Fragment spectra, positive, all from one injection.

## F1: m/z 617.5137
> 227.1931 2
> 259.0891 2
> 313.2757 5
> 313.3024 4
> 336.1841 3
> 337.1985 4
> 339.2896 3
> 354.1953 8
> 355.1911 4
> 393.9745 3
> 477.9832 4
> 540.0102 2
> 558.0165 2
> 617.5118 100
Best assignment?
Ion formula probably C39H69O5+. Retention time: 513 s.

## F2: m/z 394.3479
> 106.0607 1
> 132.0754 1
> 134.0959 12 = C9H12N+
> 135.0998 2
> 171.0639 1
> 184.0740 1
> 252.2253 1
> 291.1119 1
> 322.2546 5 = C23H32N+
> 323.2602 5 = C23H33N+•
> 324.2719 1
> 326.0821 1
> 337.2725 1
> 394.3484 100 = C28H44N+ (precursor)
Best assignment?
Ion C28H44N+, likely [M+H]+ of C28H43N; structure open. Likely class: Benzene and substituted derivatives. A better scan would help confirm this. Estimated probability 0.76. Retention time: 594 s.
Possible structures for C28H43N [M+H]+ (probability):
- DODPA, CC(C)(C)CC(C)(C)c1ccc(Nc2ccc(C(C)(C)CC(C)(C)C)cc2)cc1 0.30
- CCCCCC(C)(C)c1ccc(Nc2ccc(C(C)(C)CCCCC)cc2)cc1 0.11
- CCC(C)(C)C(C)(C)c1ccc(Nc2ccc(C(C)(C)C(C)(C)CC)cc2)cc1 0.04
- none of these 0.55

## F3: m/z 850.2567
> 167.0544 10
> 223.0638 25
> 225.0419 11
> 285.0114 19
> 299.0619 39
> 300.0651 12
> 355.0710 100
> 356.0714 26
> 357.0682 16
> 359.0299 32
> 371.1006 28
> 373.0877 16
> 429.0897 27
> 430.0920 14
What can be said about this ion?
Likely siloxane background ion. Estimated probability 0.95. Retention time: 623 s.

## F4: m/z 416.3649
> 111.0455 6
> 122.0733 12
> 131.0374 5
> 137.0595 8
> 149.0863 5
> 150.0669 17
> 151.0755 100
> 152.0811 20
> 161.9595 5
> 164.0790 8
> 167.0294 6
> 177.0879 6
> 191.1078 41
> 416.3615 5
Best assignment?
Ranked ion formulas (unconfirmed): C24H51NO2P+ (score 0.12, explains 50%). Retention time: 616 s.

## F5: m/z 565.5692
> 281.2964 18 = C18H37N2+
> 282.2809 100
> 283.2844 13
> 284.2898 4
> 299.3062 11 = C18H39N2O+
> 300.3052 5
> 309.3248 17 = C20H41N2+
> 310.3104 91 = C20H40NO+
> 311.3140 21
> 312.3147 7
> 327.3391 9
> 328.3428 4
> 563.3845 5
> 565.5771 6
Identity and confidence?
The ion is C36H73N2O2+. A better scan would help confirm this. Estimated probability 0.93. Retention time: 587 s.

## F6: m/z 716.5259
> 109.1049 8
> 121.0994 8
> 123.1171 9 = C9H15+
> 184.0724 15 = C5H15NO4P+
> 229.0440 4
> 239.2375 10 = C16H31O+
> 282.2820 8
> 314.2876 5
> 339.2921 5
> 575.5001 100
> 576.5102 29 = C33H71NO4P+
> 577.5205 46 = C37H69O4+
> 578.5172 8
> 604.5452 5
What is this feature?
The ion is C39H75NO8P+. Likely class: Glycerophospholipids. A better scan would help confirm this. Estimated probability 0.95. Retention time: 548 s.

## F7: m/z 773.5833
> 175.1384 6
> 184.0735 100 = C5H15NO4P+
> 185.0761 7
> 233.1723 10
> 265.2541 7
> 389.2489 10 = C27H33O2+
> 505.3372 8
> 563.3743 12
> 629.5547 21
> 630.5588 18 = C37H77NO4P+
> 631.5689 49
> 632.5670 23
> 633.5839 13
> 737.5165 9
Annotation?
Ion formula probably C42H82N2O8P+. A better scan would help confirm this. Estimated probability 0.70. Retention time: 575 s.

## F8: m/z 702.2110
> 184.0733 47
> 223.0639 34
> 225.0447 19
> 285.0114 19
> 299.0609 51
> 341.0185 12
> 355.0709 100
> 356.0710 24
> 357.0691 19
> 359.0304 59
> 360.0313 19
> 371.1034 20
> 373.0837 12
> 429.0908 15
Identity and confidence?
Likely siloxane background ion. Estimated probability 0.95. Retention time: 572 s.

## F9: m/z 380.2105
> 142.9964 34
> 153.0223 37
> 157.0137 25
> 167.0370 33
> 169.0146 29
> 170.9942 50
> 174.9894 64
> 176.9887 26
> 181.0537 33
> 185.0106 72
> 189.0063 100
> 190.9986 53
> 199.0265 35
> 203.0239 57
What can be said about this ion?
Likely metal adduct ion. Estimated probability 0.60. Retention time: 513 s.

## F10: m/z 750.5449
> 81.0704 7 = C6H9+
> 184.0768 36
> 203.1806 16
> 294.3057 7
> 330.2751 9 = C20H37NNaO+
> 361.2741 43 = C23H37O3+
> 362.2785 10
> 387.2927 11 = C28H37N+•
> 390.2775 10
> 392.2949 8 = C27H38NO+
> 605.5479 25
> 606.5541 100
> 607.5598 35
> 608.5698 10
Annotation?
Ion formula probably C41H78NNaO7P+. Another ion of the same compound would help confirm this. Estimated probability 0.69. Retention time: 578 s.

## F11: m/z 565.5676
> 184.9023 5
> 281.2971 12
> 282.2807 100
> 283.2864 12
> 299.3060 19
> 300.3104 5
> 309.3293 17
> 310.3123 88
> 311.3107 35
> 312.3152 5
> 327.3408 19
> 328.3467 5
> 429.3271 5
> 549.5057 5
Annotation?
The ion is C36H73N2O2+. A better scan would help confirm this. Retention time: 549 s.

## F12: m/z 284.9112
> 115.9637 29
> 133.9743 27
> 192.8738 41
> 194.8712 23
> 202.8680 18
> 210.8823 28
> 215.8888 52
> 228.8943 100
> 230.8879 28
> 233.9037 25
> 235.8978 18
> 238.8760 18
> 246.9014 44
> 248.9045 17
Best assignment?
Likely inorganic or metal-containing ion. Estimated probability 0.65. Retention time: 662 s.

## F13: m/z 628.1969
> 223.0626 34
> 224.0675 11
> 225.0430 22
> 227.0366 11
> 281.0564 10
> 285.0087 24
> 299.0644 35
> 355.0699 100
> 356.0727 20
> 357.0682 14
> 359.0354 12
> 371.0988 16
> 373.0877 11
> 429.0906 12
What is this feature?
Likely siloxane background ion. Estimated probability 0.95. Retention time: 544 s.

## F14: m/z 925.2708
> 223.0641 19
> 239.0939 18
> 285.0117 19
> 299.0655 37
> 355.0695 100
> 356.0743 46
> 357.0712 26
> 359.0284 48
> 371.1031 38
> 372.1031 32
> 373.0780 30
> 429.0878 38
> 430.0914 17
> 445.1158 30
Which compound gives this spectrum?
Likely siloxane background ion. Estimated probability 0.95. Retention time: 649 s.

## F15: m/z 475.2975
> 245.1570 6
> 251.0462 100 = C12H12O4P+
> 268.8454 7
> 286.9496 6
> 289.0918 7
> 307.1113 58
> 308.1144 29
> 331.2242 8
> 363.1720 50 = C20H28O4P+
> 364.1801 8
> 374.9657 6
> 402.2182 6
> 413.0287 6
> 427.1569 7
What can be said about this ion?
Tentatively bis(2,4-ditert-butylphenyl) hydrogen phosphate, CC(C)(C)c1ccc(OP(=O)(O)Oc2ccc(C(C)(C)C)cc2C(C)(C)C)c(C(C)(C)C)c1 (C28H43O4P, [M+H]+). A better scan would help confirm this. Estimated probability 0.54. Retention time: 495 s.
Possible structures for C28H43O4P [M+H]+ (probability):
- bis(2,4-ditert-butylphenyl) hydrogen phosphate, CC(C)(C)c1ccc(OP(=O)(O)Oc2ccc(C(C)(C)C)cc2C(C)(C)C)c(C(C)(C)C)c1 0.54
- none of these 0.46

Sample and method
Organism or sample type: Homo sapiens
Acquired on: maXis
Study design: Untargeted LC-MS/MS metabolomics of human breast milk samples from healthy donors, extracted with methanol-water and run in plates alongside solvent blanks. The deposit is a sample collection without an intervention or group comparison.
Sample metadata: extract: methanol-water (4:1); material: breast milk; clinical group: healthy; method: positive ESI, C18 RP-UPLC, maXis Impact, 10 uL injection
